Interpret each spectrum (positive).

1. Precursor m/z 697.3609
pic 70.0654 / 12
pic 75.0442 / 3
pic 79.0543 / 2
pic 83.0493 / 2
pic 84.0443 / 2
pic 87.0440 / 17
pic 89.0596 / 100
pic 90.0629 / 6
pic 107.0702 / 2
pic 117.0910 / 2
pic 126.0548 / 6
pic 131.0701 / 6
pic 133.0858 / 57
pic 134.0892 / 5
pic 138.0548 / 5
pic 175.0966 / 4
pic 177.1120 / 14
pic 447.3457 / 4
Fragments with one fitting formula: 126.0548 C6H8NO2+, 89.0596 C4H9O2+, 87.0440 C4H7O2+, 70.0654 C4H8N+. Often a marker: 89.0596 (polyethylene glycol unit); isomers are possible. It comes off at 3.1 min.

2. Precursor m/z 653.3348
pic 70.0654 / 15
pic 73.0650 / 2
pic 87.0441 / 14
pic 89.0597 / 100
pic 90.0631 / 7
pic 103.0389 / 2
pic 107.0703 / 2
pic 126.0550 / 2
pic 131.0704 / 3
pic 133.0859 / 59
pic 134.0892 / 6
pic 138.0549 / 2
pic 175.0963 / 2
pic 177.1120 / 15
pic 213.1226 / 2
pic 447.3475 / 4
Fragments with one fitting formula: 89.0597 C4H9O2+, 87.0441 C4H7O2+, 70.0654 C4H8N+. Often a marker: 89.0597 (polyethylene glycol unit), 70.0654 (proline immonium); isomers are possible. It comes off at 3.0 min.

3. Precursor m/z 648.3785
pic 69.0338 / 4
pic 70.0654 / 93
pic 72.0811 / 16
pic 73.0286 / 3
pic 74.0602 / 3
pic 83.0492 / 6 (C5H7O+)
pic 84.0443 / 4
pic 85.0285 / 7 (C4H5O2+)
pic 86.0964 / 10
pic 87.0440 / 24 (C4H7O2+)
pic 89.0596 / 100 (C4H9O2+)
pic 98.0600 / 7
pic 99.0439 / 15 (C5H7O2+)
pic 110.0713 / 7
pic 111.0437 / 7 (C6H7O2+)
pic 116.0705 / 17
pic 126.0549 / 10
pic 131.0704 / 3
pic 133.0858 / 57
pic 134.0890 / 3
pic 138.0546 / 7
pic 155.0703 / 3
pic 169.1333 / 7
pic 173.0805 / 3
pic 177.1118 / 10 (C8H17O4+)
pic 213.1231 / 39
pic 315.1555 / 12
pic 447.3458 / 3
Ion formula probably C28H58NO15+. It comes off at 3.0 min.

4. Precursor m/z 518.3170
pic 59.0495 / 4
pic 70.0654 / 42
pic 72.0810 / 12
pic 73.0286 / 3
pic 74.0603 / 4
pic 84.0444 / 3
pic 86.0964 / 14
pic 87.0441 / 100 (C4H7O2+)
pic 89.0597 / 32 (C4H9O2+)
pic 95.0490 / 3
pic 103.0391 / 4
pic 110.0712 / 3
pic 113.0596 / 10 (C6H9O2+)
pic 116.0706 / 10
pic 120.0807 / 2
pic 126.0549 / 4
pic 131.0703 / 26 (C6H11O3+)
pic 133.0859 / 18
pic 138.0549 / 3
pic 159.1130 / 3
pic 173.0924 / 3
pic 175.0963 / 10 (C8H15O4+)
pic 177.1125 / 4
pic 187.1078 / 3
pic 213.1232 / 9
pic 219.1217 / 5 (C10H19O5+)
pic 272.1725 / 4
pic 447.3478 / 3
Ion formula probably C22H48NO12+. It comes off at 3.0 min.

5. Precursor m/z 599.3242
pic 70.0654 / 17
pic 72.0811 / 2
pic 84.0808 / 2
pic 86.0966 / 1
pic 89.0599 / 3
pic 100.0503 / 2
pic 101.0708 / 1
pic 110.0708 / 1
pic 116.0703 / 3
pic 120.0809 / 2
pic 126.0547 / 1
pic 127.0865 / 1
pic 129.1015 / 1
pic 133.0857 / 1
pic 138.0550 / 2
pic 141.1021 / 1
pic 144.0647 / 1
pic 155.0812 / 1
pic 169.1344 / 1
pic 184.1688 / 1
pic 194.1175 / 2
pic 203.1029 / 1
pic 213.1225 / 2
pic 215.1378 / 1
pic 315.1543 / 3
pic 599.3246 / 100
Tentative formulas, best first: C23H47N6O12+ (100% of fragment height). Fragments with one fitting formula: 138.0550 C7H8NO2+, 120.0809 C8H10N+, 116.0703 C5H10NO2+, 110.0708 C5H8N3+, 100.0503 C3H6N3O+, 89.0599 C4H9O2+, 84.0808 C5H10N+, 72.0811 C4H10N+, 70.0654 C4H8N+. Often a marker: 89.0599 (polyethylene glycol unit), 70.0654 (proline immonium); isomers are possible. It comes off at 3.0 min.

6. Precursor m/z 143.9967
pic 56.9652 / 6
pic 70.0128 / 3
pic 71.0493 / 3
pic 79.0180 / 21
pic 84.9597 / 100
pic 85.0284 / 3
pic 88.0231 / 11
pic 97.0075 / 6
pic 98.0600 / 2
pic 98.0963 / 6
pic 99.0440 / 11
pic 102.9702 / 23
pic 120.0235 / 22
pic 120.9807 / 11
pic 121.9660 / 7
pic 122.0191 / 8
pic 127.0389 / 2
Reads as inorganic or metal-containing ion. It comes off at 3.1 min.

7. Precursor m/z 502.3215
pic 70.0654 / 11
pic 72.0810 / 3
pic 73.0287 / 2
pic 73.0650 / 2
pic 85.0284 / 3
pic 86.0964 / 3
pic 87.0441 / 65 (C4H7O2+)
pic 89.0597 / 100 (C4H9O2+)
pic 90.0630 / 3
pic 98.9840 / 3
pic 107.0704 / 2
pic 109.0048 / 11
pic 116.0706 / 3
pic 131.0700 / 4 (C6H11O3+)
pic 133.0858 / 43
pic 135.0204 / 13
pic 153.0310 / 11
pic 177.1119 / 9 (C8H17O4+)
pic 179.0468 / 7
pic 264.1154 / 2
pic 308.1405 / 4
pic 330.1537 / 3
pic 341.1117 / 3
pic 352.1679 / 3
pic 393.2092 / 3
pic 419.2246 / 2
pic 447.3468 / 3
pic 502.3238 / 2 (precursor)
Ion formula C22H48NO11+; adduct and structure open. It comes off at 3.1 min.
Chance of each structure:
  NCCOCCOCCOCCOCCOCCOCCOCCOCCOCCOCCO as [M+H]+ (0.24)
  C=COCCOCCOCCOCCOCCOCCOCCOCCOCCOCCO as [M+NH4]+ (0.16)
  CC(C)(C)OC(=O)COCCOCCOCCOCCOCCOCCOCCOCCO as [M+NH4]+ (0.04)
  CCOCCOCCOCCOCCOCCOCCOCCOCCOCCOC(C)=O as [M+NH4]+ (0.04)
  CCOCCOCCOCCOCCOCCOCCOCCOCCOCCC(=O)OC as [M+NH4]+ (0.03)
  not listed (0.49)

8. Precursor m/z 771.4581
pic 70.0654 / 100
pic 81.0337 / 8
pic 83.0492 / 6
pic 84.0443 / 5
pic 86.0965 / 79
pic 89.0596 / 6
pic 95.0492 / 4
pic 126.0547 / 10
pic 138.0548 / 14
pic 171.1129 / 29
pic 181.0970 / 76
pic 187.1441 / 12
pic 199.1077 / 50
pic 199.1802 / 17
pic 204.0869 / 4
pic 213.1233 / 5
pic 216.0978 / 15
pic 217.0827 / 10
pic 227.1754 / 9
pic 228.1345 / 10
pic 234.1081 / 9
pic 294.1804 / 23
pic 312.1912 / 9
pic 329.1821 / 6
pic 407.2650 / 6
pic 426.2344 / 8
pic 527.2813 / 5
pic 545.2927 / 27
Fragments with one fitting formula: 171.1129 C8H15N2O2+, 89.0596 C4H9O2+, 86.0965 C5H12N+, 83.0492 C5H7O+, 81.0337 C5H5O+, 70.0654 C4H8N+. Often a marker: 86.0965 (leucine or isoleucine immonium), 70.0654 (proline immonium); isomers are possible. It comes off at 3.0 min.

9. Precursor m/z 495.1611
pic 70.0653 / 60 (C4H8N+)
pic 72.0810 / 15 (C4H10N+)
pic 84.0444 / 12 (C4H6NO+)
pic 85.0285 / 13 (C4H5O2+)
pic 86.0964 / 23 (C5H12N+)
pic 116.0703 / 14 (C5H10NO2+)
pic 120.0805 / 9 (C8H10N+)
pic 136.0753 / 21 (C8H10NO+)
pic 137.0708 / 12 (C7H9N2O+)
pic 138.0548 / 19 (C7H8NO2+)
pic 141.0183 / 8 (C6H5O4+)
pic 166.0496 / 26 (C8H8NO3+)
pic 173.1286 / 8 (C8H17N2O2+)
pic 174.0549 / 8 (C10H8NO2+)
pic 227.1189 / 10 (C14H15N2O+)
pic 228.1034 / 10
pic 241.0984 / 37
pic 255.1123 / 83 (C15H15N2O2+)
pic 256.0958 / 84 (C15H14NO3+)
pic 273.1227 / 29 (C15H17N2O3+)
pic 283.1068 / 89 (C16H15N2O3+)
pic 284.0901 / 100 (C16H14NO4+)
pic 285.0938 / 8
pic 301.1172 / 74 (C16H17N2O4+ (loss of C6H10O7))
pic 302.0985 / 18 (C13H18O8+•)
pic 441.1278 / 11 (C22H21N2O8+ (loss of 3 H2O))
pic 459.1396 / 18 (C22H23N2O9+ (loss of 2 H2O))
pic 460.1229 / 17 (C22H22NO10+ (loss of H2O + NH3))
Ion formula probably C22H27N2O11+. It comes off at 3.0 min.

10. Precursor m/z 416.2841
pic 70.0654 / 11
pic 72.0810 / 8
pic 73.0286 / 2
pic 73.0650 / 41 (C4H9O+)
pic 84.0444 / 2
pic 84.0808 / 3
pic 85.0285 / 2
pic 86.0965 / 12
pic 87.0441 / 6 (C4H7O2+)
pic 89.0597 / 100 (C4H9O2+)
pic 90.0631 / 4
pic 107.0704 / 2
pic 110.0711 / 3
pic 116.0705 / 8
pic 117.0909 / 50 (C6H13O2+)
pic 129.1022 / 7
pic 133.0858 / 50
pic 134.0894 / 3
pic 135.0205 / 2
pic 161.1172 / 13 (C8H17O3+)
pic 177.1120 / 11 (C8H17O4+)
pic 399.2587 / 7 (C18H39O9+ (loss of NH3))
[M+NH4]+ of C18H38O9, probably 3,6,9,12,15,18,21,24-octaoxahexacosan-1-ol, CCOCCOCCOCCOCCOCCOCCOCCOCCO. Likely class: Organooxygen compounds. It comes off at 3.0 min.
Chance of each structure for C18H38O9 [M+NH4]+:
  3,6,9,12,15,18,21,24-octaoxahexacosan-1-ol, CCOCCOCCOCCOCCOCCOCCOCCOCCO (0.73)
  not listed (0.27)

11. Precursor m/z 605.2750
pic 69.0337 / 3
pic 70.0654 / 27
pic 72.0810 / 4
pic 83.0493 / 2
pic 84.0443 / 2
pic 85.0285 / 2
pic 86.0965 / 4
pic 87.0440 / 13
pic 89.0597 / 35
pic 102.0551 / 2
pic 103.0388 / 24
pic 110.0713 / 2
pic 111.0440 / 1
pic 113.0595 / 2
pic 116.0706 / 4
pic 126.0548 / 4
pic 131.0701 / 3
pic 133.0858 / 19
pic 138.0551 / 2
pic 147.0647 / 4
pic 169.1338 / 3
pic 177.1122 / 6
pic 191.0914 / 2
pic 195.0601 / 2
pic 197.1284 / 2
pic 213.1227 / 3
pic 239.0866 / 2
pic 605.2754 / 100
Tentative formulas, best first: C23H45N2O16+ (97% of fragment height). Assuming C23H45N2O16+: peaks explained: 213.1227 C10H17N2O3+, 197.1284 C10H17N2O2+, 195.0601 C5H11N2O6+, 191.0914 C8H15O5+, 177.1122 C8H17O4+, 169.1338 C9H17N2O+, 147.0647 C6H11O4+, 138.0551 C7H8NO2+, 131.0701 C6H11O3+, 126.0548 C6H8NO2+, 116.0706 C5H10NO2+, 113.0595 C6H9O2+, 111.0440 C6H7O2+, 103.0388 C4H7O3+, 102.0551 C4H8NO2+, 89.0597 C4H9O2+, 87.0440 C4H7O2+, 86.0965 C5H12N+, 85.0285 C4H5O2+, 84.0443 C4H6NO+, 83.0493 C5H7O+, 72.0810 C4H10N+, 70.0654 C4H8N+, 69.0337 C4H5O+. It comes off at 3.0 min.

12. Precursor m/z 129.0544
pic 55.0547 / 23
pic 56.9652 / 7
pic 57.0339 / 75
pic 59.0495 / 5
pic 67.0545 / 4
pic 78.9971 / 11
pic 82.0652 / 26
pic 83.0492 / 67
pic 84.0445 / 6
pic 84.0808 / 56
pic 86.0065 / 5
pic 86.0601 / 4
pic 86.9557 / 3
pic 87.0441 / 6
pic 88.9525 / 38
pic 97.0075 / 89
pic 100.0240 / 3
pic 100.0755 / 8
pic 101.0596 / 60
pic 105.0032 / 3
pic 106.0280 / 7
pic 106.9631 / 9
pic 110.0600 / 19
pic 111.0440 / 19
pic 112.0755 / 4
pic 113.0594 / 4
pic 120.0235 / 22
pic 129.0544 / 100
Losses from the precursor: H2O to 111.0440, CO to 101.0596, CH2O2 to 83.0492, C2H2O3 to 55.0547. Fragments with one fitting formula: 111.0440 C6H7O2+, 101.0596 C5H9O2+, 87.0441 C4H7O2+, 84.0445 C4H6NO+, 83.0492 C5H7O+, 59.0495 C3H7O+, 57.0339 C3H5O+, 55.0547 C4H7+. It comes off at 3.0 min.

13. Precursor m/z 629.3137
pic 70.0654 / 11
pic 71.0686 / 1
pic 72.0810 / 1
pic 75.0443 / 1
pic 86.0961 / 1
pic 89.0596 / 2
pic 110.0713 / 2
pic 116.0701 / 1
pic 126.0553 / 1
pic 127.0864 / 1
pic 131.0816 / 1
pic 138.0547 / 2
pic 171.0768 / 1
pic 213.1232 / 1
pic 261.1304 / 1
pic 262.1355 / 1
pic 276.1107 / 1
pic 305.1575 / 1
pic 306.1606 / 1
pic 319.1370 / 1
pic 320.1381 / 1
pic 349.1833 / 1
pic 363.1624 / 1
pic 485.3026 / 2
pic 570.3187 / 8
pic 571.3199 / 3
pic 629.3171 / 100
Fragments with one fitting formula: 131.0816 C5H11N2O2+, 126.0553 C6H8NO2+, 116.0701 C5H10NO2+, 89.0596 C4H9O2+, 86.0961 C5H12N+, 75.0443 C3H7O2+, 72.0810 C4H10N+, 70.0654 C4H8N+. Often a marker: 70.0654 (proline immonium); isomers are possible. It comes off at 3.0 min.

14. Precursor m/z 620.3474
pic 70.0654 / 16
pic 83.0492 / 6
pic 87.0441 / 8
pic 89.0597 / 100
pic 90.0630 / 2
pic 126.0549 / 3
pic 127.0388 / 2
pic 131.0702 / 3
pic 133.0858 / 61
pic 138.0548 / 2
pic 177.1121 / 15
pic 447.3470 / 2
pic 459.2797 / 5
Fragments with one fitting formula: 89.0597 C4H9O2+, 87.0441 C4H7O2+, 83.0492 C5H7O+, 70.0654 C4H8N+. Often a marker: 89.0597 (polyethylene glycol unit), 70.0654 (proline immonium); isomers are possible. It comes off at 3.0 min.

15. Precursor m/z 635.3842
pic 73.0650 / 2
pic 87.0440 / 15 (C4H7O2+)
pic 89.0596 / 100 (C4H9O2+)
pic 90.0629 / 2
pic 131.0703 / 4
pic 133.0858 / 51
pic 177.1120 / 10 (C8H17O4+)
[M+H]+ of C28H58O15, probably HO-PEG14-OH, OCCOCCOCCOCCOCCOCCOCCOCCOCCOCCOCCOCCOCCOCCO. It comes off at 3.1 min.
Chance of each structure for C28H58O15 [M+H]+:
  HO-PEG14-OH, OCCOCCOCCOCCOCCOCCOCCOCCOCCOCCOCCOCCOCCOCCO (0.83)
  not listed (0.17)

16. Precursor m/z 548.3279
pic 70.0653 / 2
pic 73.0286 / 9 (C3H5O2+)
pic 87.0440 / 8 (C4H7O2+)
pic 89.0596 / 100 (C4H9O2+)
pic 90.0629 / 3
pic 99.0439 / 5 (C5H7O2+)
pic 117.0545 / 71 (C5H9O3+)
pic 131.0702 / 3
pic 133.0858 / 55
pic 177.1120 / 13 (C8H17O4+)
pic 221.1382 / 3
pic 447.3464 / 2
pic 459.2795 / 3
[M+NH4]+ of C23H46O13, probably COC(=O)COCCOCCOCCOCCOCCOCCOCCOCCOCCOCCO. It comes off at 3.0 min.
Chance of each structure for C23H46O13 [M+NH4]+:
  COC(=O)COCCOCCOCCOCCOCCOCCOCCOCCOCCOCCO (0.72)
  O=C(O)CCOCCOCCOCCOCCOCCOCCOCCOCCOCCOCCO (0.04)
  not listed (0.24)

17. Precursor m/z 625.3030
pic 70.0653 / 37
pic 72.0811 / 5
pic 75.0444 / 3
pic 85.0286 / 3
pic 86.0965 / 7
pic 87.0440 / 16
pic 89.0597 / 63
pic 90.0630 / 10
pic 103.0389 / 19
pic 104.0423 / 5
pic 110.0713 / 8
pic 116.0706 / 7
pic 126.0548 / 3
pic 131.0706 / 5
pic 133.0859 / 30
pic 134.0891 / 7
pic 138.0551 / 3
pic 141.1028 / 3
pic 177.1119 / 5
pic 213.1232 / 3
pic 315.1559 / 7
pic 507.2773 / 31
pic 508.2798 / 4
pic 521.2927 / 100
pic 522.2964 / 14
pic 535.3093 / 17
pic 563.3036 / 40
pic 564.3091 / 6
Fragments with one fitting formula: 131.0706 C6H11O3+, 116.0706 C5H10NO2+, 103.0389 C4H7O3+, 89.0597 C4H9O2+, 87.0440 C4H7O2+, 86.0965 C5H12N+, 70.0653 C4H8N+. Often a marker: 89.0597 (polyethylene glycol unit), 70.0653 (proline immonium); isomers are possible. It comes off at 3.0 min.

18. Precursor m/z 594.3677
pic 59.0495 / 6 (C3H7O+)
pic 70.0654 / 5
pic 73.0649 / 3
pic 87.0440 / 72 (C4H7O2+)
pic 89.0596 / 100 (C4H9O2+)
pic 90.0629 / 3
pic 103.0389 / 6 (C4H7O3+)
pic 103.0752 / 5 (C5H11O2+)
pic 113.0595 / 4
pic 131.0702 / 15 (C6H11O3+)
pic 133.0858 / 59
pic 134.0891 / 2
pic 175.0963 / 10 (C8H15O4+)
pic 177.1120 / 14 (C8H17O4+)
pic 219.1227 / 3
pic 221.1384 / 2
pic 447.3470 / 3
Ion C25H56NO14+, likely [M+NH4]+ of C25H52O14; structure open. It comes off at 3.0 min.

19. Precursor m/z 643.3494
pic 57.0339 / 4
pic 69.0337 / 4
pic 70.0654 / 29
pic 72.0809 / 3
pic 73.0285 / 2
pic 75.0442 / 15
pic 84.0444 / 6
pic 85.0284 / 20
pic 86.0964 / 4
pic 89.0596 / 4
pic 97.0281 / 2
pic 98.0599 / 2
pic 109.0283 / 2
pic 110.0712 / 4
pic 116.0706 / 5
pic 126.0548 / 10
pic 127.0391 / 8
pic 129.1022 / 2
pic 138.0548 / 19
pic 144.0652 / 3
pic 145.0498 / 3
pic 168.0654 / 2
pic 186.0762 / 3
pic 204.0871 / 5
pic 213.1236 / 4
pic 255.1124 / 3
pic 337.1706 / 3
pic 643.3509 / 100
Fragments with one fitting formula: 168.0654 C8H10NO3+, 144.0652 C6H10NO3+, 129.1022 C6H13N2O+, 127.0391 C6H7O3+, 126.0548 C6H8NO2+, 116.0706 C5H10NO2+, 110.0712 C5H8N3+, 89.0596 C4H9O2+, 86.0964 C5H12N+, 85.0284 C4H5O2+, 84.0444 C4H6NO+, 75.0442 C3H7O2+, 73.0285 C3H5O2+, 72.0809 C4H10N+, 70.0654 C4H8N+, 69.0337 C4H5O+, 57.0339 C3H5O+. Often a marker: 84.0444 (glutamate or glutamine fragment), 70.0654 (proline immonium); isomers are possible. It comes off at 3.1 min.

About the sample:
Species: Homo sapiens
MS platform: Q Exactive
Study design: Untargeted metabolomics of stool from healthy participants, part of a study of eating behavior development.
Run details: clinical group: healthy; method: C18 RP-UHPLC, Q Exactive, positive mode; extract: ethanol-water (9:1); material: stool
Dataset: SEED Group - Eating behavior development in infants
